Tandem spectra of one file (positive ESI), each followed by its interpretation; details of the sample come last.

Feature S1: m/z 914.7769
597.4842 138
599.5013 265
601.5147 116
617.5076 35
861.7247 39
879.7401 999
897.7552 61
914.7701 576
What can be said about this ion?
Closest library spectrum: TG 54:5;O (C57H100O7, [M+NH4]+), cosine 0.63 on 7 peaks; too weak to name it. It comes off at 545 s.

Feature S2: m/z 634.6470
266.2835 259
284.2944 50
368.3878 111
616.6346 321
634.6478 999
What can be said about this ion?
Ion formula C42H84NO2+; adduct and structure open. It comes off at 546 s.
Annotated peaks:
266.2835 = C18H36N+
284.2944 = C18H38NO+
368.3878 = C24H50NO+
634.6478 = precursor

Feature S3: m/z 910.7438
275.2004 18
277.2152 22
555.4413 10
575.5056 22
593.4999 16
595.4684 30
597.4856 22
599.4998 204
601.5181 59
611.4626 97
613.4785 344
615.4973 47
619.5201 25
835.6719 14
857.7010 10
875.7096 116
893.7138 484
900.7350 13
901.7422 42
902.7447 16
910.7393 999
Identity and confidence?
Neutral losses: H2O + NH3 to 875.7096. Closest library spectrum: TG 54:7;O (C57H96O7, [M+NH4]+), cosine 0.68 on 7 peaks; too weak to name it. It comes off at 547 s.

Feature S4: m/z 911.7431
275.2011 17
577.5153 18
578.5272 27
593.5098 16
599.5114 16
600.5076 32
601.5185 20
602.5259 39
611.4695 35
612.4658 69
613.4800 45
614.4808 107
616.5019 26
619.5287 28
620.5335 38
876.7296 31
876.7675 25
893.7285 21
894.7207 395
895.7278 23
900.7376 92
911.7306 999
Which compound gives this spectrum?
Ion formula probably C57H100NO7+. The selected precursor is its M+1 isotope peak. It comes off at 549 s.

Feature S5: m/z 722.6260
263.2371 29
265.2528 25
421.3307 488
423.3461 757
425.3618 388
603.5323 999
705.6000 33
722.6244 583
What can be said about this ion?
Tentative formulas, best first: C44H84NO6+ (score 0.88, explains 97%). Assuming C44H84NO6+: peaks explained: 603.5323 C39H71O4+, 425.3618 C26H49O4+, 423.3461 C26H47O4+, 421.3307 C26H45O4+. It comes off at 552 s.

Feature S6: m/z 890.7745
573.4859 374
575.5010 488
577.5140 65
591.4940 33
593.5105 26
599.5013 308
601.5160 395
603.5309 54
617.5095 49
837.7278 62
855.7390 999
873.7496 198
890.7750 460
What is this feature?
Ion formula probably C55H104NO7+. It comes off at 555 s.
Annotated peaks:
573.4859 = C37H65O4+
575.5010 = C37H67O4+
601.5160 = C39H69O4+
855.7390 = C55H99O6+ loss of H2O + NH3
873.7496 = C55H101O7+ loss of NH3
890.7750 = precursor

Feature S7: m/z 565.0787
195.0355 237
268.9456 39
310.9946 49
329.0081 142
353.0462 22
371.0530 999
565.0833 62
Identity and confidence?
Tentative formulas, best first: C16H27N2O16P2+ (score 0.11, explains 96%). It comes off at 556 s.

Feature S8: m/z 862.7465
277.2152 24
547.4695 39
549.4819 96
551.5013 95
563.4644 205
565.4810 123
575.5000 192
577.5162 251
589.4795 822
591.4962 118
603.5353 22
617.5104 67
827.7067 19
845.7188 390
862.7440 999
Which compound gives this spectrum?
Likely formula C53H96O7 ([M+NH4]+, ion C53H100NO7+). Likely class: Glycerolipids. It comes off at 562 s.
Annotated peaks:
547.4695 = C35H63O4+
551.5013 = C35H67O4+
563.4644 = C35H63O5+
565.4810 = C35H65O5+
577.5162 = C37H69O4+
589.4795 = C37H65O5+
591.4962 = C37H67O5+
617.5104 = C39H69O5+
845.7188 = C53H97O7+ loss of NH3
862.7440 = precursor

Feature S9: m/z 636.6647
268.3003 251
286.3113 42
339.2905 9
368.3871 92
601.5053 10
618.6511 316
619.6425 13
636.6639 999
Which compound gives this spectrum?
Ion formula C42H86NO2+; adduct and structure open. It comes off at 564 s.
Annotated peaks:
268.3003 = C18H38N+
286.3113 = C18H40NO+
368.3871 = C24H50NO+
636.6639 = precursor

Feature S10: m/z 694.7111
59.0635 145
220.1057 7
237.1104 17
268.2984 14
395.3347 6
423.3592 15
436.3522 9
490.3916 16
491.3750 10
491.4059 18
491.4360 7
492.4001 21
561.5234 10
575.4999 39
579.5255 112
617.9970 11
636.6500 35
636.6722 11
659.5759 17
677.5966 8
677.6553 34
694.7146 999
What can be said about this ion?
Reads as inorganic or metal-containing ion. A better scan would help confirm this. It comes off at 564 s.

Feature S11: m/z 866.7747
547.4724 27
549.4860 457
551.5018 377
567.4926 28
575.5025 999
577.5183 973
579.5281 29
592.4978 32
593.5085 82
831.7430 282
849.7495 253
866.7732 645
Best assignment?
Neutral losses: NH3 to 849.7495, H2O + NH3 to 831.7430. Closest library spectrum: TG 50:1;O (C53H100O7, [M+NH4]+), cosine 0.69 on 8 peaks; too weak to name it. It comes off at 567 s.

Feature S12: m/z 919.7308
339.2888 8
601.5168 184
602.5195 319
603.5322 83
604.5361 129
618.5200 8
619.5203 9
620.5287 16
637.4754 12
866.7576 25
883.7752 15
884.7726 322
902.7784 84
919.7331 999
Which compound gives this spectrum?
Ion formula C57H100NaO7+; adduct and structure open. This ion alone may not settle the call. It comes off at 568 s.

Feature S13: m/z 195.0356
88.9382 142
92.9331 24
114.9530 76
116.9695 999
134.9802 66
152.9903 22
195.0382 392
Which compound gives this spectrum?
Reads as inorganic or metal-containing ion. It comes off at 571 s.

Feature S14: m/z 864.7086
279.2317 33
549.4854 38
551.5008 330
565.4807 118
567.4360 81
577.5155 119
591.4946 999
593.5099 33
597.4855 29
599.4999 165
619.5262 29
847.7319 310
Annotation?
Ion formula probably C55H94NO6+. A better scan would help confirm this. It comes off at 573 s.

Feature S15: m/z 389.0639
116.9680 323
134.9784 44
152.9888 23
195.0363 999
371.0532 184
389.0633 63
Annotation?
Possibly a dimer of the ion at 195.0363. It comes off at 574 s.

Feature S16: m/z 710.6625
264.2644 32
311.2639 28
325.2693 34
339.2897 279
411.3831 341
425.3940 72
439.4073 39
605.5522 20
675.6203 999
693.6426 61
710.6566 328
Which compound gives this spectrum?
Ion formula C44H88NO5+; adduct and structure open. It comes off at 574 s.

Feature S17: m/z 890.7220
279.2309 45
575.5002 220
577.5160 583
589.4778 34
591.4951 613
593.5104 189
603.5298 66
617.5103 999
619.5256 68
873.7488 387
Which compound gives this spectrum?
Ion formula probably C57H96NO6+. A better scan would help confirm this. It comes off at 576 s.

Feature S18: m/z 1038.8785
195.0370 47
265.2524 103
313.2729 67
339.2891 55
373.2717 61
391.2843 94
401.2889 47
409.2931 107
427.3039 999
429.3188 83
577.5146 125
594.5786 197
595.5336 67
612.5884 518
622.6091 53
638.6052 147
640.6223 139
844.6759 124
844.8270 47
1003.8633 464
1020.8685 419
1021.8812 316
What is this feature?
Ion formula probably C62H120NO10+. A better scan would help confirm this. It comes off at 578 s.
Annotated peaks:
265.2524 = C18H33O+
313.2729 = C19H37O3+
339.2891 = C21H39O3+
373.2717 = C24H37O3+
391.2843 = C24H39O4+
401.2889 = C22H41O6+
409.2931 = C24H41O5+
427.3039 = C24H43O6+
429.3188 = C24H45O6+
594.5786 = C38H76NO3+
595.5336 = C37H71O5+
612.5884 = C42H76O2+•
638.6052 = C40H80NO4+
640.6223 = C40H82NO4+
844.8270 = C59H106NO+

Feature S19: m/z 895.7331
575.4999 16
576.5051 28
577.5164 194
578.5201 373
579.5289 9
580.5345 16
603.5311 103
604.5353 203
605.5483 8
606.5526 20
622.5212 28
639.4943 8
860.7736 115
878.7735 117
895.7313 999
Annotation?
Ion formula C55H100NaO7+; adduct and structure open. This ion alone may not settle the call. It comes off at 580 s.

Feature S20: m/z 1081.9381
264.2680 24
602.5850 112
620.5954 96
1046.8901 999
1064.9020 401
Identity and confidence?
Likely formula C64H121NO10 ([M+NH4]+, ion C64H125N2O10+). It comes off at 589 s.
Annotated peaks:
602.5850 = C40H76NO2+
620.5954 = C40H78NO3+
1046.8901 = C64H120NO9+ loss of H2O + NH3
1064.9020 = C64H122NO10+ loss of NH3
Possible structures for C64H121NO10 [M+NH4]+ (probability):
CCCCCCCCCCCCCC=CC(O)C(COC1OC(CO)C(O)C(O)C1O)NC(=O)CCCCCCCCCC=CCCCCCCCCCCCCCCOC(=O)CCCCCCCCCCCCC: 0.09
CCCCCCC=CCCCCCCCCCC(=O)OC1C(OCC(NC(=O)C(O)CCCCCCCCCCCCCCCCCCCC)C(O)C=CCCCCCCCCCCCCC)OC(CO)C(O)C1O: 0.05
CCCCCCCCC=CCCCCCCCC(=O)OCCCCCCCCCCCCCCCCCCCCCCCCCC(=O)NC(COC1OC(CO)C(O)C(O)C1O)C(O)C=CCCCCCCCCC: 0.04
CCCCCCCCC=CCCCCCCCC(=O)OCCCCCCCCCCCCCCCCCCCCCC(=O)NC(COC1OC(CO)C(O)C(O)C1O)C(O)C=CCCCCCCCCCCCCC (in silico): 0.04
CCCCCCCCC=CCCCCCCCC(=O)OCCCCCCCCCCCCCCCCCCCCCCCC(=O)NC(COC1OC(CO)C(O)C(O)C1O)C(O)C=CCCCCCCCCCCC (in silico): 0.03
other: 0.75

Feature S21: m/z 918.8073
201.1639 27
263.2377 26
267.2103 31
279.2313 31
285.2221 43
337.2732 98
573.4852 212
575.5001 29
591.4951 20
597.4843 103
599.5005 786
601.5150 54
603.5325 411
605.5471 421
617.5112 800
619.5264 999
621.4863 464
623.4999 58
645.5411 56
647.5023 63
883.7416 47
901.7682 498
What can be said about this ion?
Ion formula probably C57H108NO7+. It comes off at 593 s.
Annotated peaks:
285.2221 = C20H29O+
337.2732 = C21H37O3+
573.4852 = C37H65O4+
603.5325 = C39H71O4+
605.5471 = C39H73O4+
617.5112 = C39H69O5+
619.5264 = C39H71O5+

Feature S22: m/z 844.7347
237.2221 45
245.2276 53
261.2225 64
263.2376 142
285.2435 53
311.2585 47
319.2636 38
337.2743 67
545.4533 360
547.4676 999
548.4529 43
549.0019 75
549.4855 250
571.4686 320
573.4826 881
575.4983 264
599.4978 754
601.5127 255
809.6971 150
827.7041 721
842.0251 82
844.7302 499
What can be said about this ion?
Ion formula C53H98NO6+; adduct and structure open. A better scan would help confirm this. It comes off at 600 s.

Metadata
Species: Mus musculus
This injection: health: diabetic; genotype: db/db diabetic; method: positive ion mode; material: Sciatic Nerve
Dataset: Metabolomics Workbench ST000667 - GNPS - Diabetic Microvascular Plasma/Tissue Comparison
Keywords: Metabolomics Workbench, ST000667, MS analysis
